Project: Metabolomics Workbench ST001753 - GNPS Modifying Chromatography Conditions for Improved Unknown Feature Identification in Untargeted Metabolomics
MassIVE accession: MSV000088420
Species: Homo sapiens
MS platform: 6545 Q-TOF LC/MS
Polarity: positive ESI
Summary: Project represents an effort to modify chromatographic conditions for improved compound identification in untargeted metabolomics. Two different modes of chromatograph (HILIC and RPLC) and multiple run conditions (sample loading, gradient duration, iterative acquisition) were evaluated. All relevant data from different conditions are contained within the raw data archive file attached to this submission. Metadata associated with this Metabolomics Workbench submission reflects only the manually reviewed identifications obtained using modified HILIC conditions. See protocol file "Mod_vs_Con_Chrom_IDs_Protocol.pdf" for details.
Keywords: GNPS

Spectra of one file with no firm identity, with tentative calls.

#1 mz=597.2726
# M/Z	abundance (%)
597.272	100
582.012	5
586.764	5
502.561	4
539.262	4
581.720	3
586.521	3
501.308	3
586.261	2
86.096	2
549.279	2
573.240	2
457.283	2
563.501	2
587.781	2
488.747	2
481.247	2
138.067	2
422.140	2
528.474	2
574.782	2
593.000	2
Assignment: Fragments with one fitting formula: 86.096 C5H12N+.

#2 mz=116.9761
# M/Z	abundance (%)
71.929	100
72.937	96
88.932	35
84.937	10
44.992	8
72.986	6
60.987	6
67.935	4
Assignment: Likely inorganic or metal-containing ion. Estimated probability 0.80.

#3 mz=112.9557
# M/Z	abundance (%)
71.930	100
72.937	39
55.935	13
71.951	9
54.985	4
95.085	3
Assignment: Likely inorganic or metal-containing ion. Estimated probability 0.80.

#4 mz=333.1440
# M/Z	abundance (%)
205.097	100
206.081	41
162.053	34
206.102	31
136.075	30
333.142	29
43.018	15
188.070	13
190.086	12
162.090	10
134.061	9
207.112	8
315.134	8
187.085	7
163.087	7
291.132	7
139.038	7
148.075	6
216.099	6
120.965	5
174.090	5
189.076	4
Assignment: Reads as calcium adduct ion (CaC11H25N4O5+). Estimated probability 0.60.

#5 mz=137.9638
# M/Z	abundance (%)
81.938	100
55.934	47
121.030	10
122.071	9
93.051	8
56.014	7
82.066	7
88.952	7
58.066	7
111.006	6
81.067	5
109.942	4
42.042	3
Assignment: Likely inorganic or metal-containing ion. Estimated probability 0.80.

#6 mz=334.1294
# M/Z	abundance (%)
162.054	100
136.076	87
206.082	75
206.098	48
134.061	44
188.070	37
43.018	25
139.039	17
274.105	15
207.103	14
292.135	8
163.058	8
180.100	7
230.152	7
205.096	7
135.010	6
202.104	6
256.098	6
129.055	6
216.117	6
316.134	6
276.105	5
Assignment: Fragments with one fitting formula: 139.039 C7H7O3+, 136.076 C8H10NO+, 129.055 C6H9O3+, 43.018 C2H3O+.

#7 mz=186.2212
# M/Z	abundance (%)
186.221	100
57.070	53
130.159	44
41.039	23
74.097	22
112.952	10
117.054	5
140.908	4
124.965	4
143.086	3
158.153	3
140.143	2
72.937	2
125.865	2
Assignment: Tentative composition C12H28N+. This spectrum alone may not be enough to confirm it. Estimated probability 0.83.
Fragment ions: m/z 41.039 C3H5+; m/z 57.070 C4H9+; m/z 74.097 C4H12N+; m/z 130.159 C8H20N+ (C4H8 lost); m/z 186.221 C12H28N+ (precursor)

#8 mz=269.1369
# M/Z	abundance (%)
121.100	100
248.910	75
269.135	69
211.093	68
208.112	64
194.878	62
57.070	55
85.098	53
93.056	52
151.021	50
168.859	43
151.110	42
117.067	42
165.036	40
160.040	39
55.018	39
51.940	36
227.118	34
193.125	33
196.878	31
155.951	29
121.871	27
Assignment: Fragments with one fitting formula: 121.100 C9H13+, 57.070 C4H9+, 55.018 C3H3O+.

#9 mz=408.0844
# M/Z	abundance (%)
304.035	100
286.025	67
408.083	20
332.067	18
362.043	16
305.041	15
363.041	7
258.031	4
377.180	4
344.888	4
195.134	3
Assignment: Tentatively CCOC(=O)c1c(COCC(=O)O)nc(C)c(C(=O)O)c1-c1ccccc1Cl (C19H18ClNO7, [M+H]+). Class: Benzene and substituted derivatives. Estimated probability 0.68.
Fragment ions: m/z 286.025 C15H9ClNO3+; m/z 304.035 C15H11ClNO4+; m/z 332.067 C17H15ClNO4+ (C2H4O3 lost); m/z 362.043 C17H13ClNO6+ (C2H6O lost); m/z 408.083 C19H19ClNO7+ (precursor)
Possible structures for C19H18ClNO7 [M+H]+ (probability): CCOC(=O)c1c(COCC(=O)O)nc(C)c(C(=O)O)c1-c1ccccc1Cl: 0.68; CCOC(=O)c1c(C)nc(CO)c(C(=O)OCC(=O)O)c1-c1ccccc1Cl (in silico): 0.03; something else: 0.29

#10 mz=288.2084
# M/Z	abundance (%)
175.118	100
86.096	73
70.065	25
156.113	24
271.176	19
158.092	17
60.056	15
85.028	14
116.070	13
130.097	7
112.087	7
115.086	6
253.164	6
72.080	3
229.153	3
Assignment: Fragments with one fitting formula: 130.097 C5H12N3O+, 115.086 C5H11N2O+, 112.087 C5H10N3+, 86.096 C5H12N+, 85.028 C4H5O2+, 70.065 C4H8N+.

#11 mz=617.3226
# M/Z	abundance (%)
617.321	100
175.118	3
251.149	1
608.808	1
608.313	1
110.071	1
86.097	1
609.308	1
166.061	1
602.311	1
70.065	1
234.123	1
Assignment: Fragments with one fitting formula: 86.097 C5H12N+, 70.065 C4H8N+.

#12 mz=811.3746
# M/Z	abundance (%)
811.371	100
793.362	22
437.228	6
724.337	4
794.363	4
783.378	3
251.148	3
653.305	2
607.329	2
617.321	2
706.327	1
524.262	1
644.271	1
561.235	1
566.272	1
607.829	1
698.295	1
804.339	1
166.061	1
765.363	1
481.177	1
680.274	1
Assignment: Precursor loses H2O to 793.362, CO to 783.378.

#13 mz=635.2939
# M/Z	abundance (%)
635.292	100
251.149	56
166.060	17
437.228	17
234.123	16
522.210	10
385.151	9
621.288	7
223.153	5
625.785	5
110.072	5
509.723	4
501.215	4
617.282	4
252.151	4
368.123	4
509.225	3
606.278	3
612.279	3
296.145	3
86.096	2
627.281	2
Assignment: Tentative composition C31H39N8O7+. Estimated probability 0.67.
Fragment ions: m/z 86.096 C5H12N+; m/z 110.072 C5H8N3+; m/z 166.060 C7H8N3O2+; m/z 223.153 C10H23O5+; m/z 234.123 C12H16N3O2+; m/z 368.123 C19H18N3O5+; m/z 501.215 C29H25N8O+; m/z 617.282 C31H37N8O6+ (H2O lost); m/z 635.292 C31H39N8O7+ (precursor)

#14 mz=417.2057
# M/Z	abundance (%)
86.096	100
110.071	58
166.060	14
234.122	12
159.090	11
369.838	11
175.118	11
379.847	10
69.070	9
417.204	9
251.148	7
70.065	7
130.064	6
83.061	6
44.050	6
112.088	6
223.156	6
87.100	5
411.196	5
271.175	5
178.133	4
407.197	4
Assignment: Fragments with one fitting formula: 130.064 C9H8N+, 110.071 C5H8N3+, 86.096 C5H12N+, 70.065 C4H8N+, 69.070 C5H9+, 44.050 C2H6N+.

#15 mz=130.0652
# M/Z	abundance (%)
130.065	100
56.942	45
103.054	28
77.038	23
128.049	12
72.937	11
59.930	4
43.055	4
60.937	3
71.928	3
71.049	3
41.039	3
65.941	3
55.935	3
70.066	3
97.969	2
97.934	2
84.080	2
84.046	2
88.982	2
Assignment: The ion is C9H8N+.

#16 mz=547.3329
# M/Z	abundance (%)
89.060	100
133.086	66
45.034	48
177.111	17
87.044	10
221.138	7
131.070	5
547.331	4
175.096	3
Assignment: Likely dodecaethylene glycol, OCCOCCOCCOCCOCCOCCOCCOCCOCCOCCOCCOCCO (C24H50O13, [M+H]+). Class: Organooxygen compounds. Estimated probability 0.82.
Fragment ions: m/z 45.034 C2H5O+; m/z 87.044 C4H7O2+; m/z 89.060 C4H9O2+ (piece *CCOCCO); m/z 131.070 C6H11O3+; m/z 133.086 C6H13O3+ (piece *CCOCCOCCO); m/z 177.111 C8H17O4+ (piece *CCOCCOCCOCCO); m/z 221.138 C10H21O5+ (piece *CCOCCOCCOCCOCCO); m/z 547.331 C24H51O13+ (precursor)
Possible structures for C24H50O13 [M+H]+ (probability): dodecaethylene glycol, OCCOCCOCCOCCOCCOCCOCCOCCOCCOCCOCCOCCO: 0.82; something else: 0.18

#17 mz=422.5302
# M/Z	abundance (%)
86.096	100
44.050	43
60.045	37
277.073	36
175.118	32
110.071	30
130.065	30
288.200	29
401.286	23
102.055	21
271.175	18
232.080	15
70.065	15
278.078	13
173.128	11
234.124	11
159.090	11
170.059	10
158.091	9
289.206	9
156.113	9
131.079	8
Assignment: Fragments with one fitting formula: 173.128 C8H17N2O2+, 156.113 C7H14N3O+, 130.065 C9H8N+, 102.055 C4H8NO2+, 86.096 C5H12N+, 70.065 C4H8N+, 60.045 C2H6NO+.

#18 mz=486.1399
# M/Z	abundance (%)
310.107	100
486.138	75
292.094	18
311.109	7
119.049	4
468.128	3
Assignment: [M+H]+ of C24H23NO10; a weak lead is O=C(CCc1nc(-c2ccc(O)cc2)c(-c2ccccc2)o1)OC1OC(C(=O)O)C(O)C(O)C1O or something close to it. Estimated probability 0.52.
Fragment ions: m/z 119.049 C8H7O+; m/z 292.094 C15H16O6+•; m/z 310.107 C18H16NO4+; m/z 486.138 C24H24NO10+ (precursor)
Possible structures for C24H23NO10 [M+H]+ (probability): O=C(CCc1nc(-c2ccc(O)cc2)c(-c2ccccc2)o1)OC1OC(C(=O)O)C(O)C(O)C1O: 0.36; O=C(O)CCc1nc(-c2ccc(OC3OC(C(=O)O)C(O)C(O)C3O)cc2)c(-c2ccccc2)o1: 0.14; something else: 0.50

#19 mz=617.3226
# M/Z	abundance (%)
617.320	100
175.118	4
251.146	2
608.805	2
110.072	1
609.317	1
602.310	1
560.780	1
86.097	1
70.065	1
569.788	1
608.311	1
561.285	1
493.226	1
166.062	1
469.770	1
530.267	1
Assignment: Fragments with one fitting formula: 86.097 C5H12N+, 70.065 C4H8N+.

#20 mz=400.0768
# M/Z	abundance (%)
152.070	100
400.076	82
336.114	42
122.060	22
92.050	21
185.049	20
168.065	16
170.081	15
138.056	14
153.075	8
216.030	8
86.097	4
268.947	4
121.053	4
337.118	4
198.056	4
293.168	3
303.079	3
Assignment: Likely COc1ccnc(CS(=O)(=O)c2nc3ccc(OC(F)F)cc3[nH]2)c1OC (C16H15F2N3O5S, [M+H]+). Class: Benzimidazoles. Estimated probability 0.79.
Fragment ions: m/z 86.097 C5H12N+; m/z 138.056 C4H9FNO3+; m/z 336.114 C16H16F2N3O3+ (O2S lost); m/z 400.076 C16H16F2N3O5S+ (precursor)
Possible structures for C16H15F2N3O5S [M+H]+ (probability): COc1ccnc(CS(=O)(=O)c2nc3ccc(OC(F)F)cc3[nH]2)c1OC: 0.79; something else: 0.21

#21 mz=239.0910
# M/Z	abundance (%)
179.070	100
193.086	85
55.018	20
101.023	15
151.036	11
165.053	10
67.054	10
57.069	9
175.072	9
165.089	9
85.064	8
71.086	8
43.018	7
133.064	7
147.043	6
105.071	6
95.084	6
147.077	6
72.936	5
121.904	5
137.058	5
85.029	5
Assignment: Likely formula C12H14O5 ([M+H]+, ion C12H15O5+). Estimated probability 0.76.
Fragment ions: m/z 43.018 C2H3O+; m/z 55.018 C3H3O+; m/z 57.069 C4H9+; m/z 67.054 C5H7+; m/z 71.086 C5H11+; m/z 85.029 C4H5O2+; m/z 85.064 C5H9O+; m/z 95.084 C7H11+; m/z 101.023 C4H5O3+; m/z 133.064 C9H9O+; m/z 147.043 C9H7O2+ (C3H8O3 lost); m/z 165.053 C9H9O3+ (C3H6O2 lost); m/z 179.070 C10H11O3+ (C2H4O2 lost); m/z 193.086 C11H13O3+ (CH2O2 lost)
Possible structures for C12H14O5 [M+H]+ (probability): 3-carboxy-4-methyl-5-propylene-2-furanpropanoic acid, CC=Cc1oc(CCC(=O)O)c(C(=O)O)c1C: 0.40; 3,4-dimethyl-5-carboxyethyl-2-furanacrylic acid, Cc1c(C=CC(=O)O)oc(CCC(=O)O)c1C: 0.05; something else: 0.55

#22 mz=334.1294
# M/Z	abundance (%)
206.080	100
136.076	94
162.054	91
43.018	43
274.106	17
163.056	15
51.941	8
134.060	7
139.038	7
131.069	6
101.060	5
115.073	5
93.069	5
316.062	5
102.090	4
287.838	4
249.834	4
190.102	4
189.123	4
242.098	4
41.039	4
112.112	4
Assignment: Fragments with one fitting formula: 136.076 C8H10NO+, 101.060 C5H9O2+, 43.018 C2H3O+. Candidate ion formulas, none certain: C17H20NO6+ (score 0.21, explains 63%).
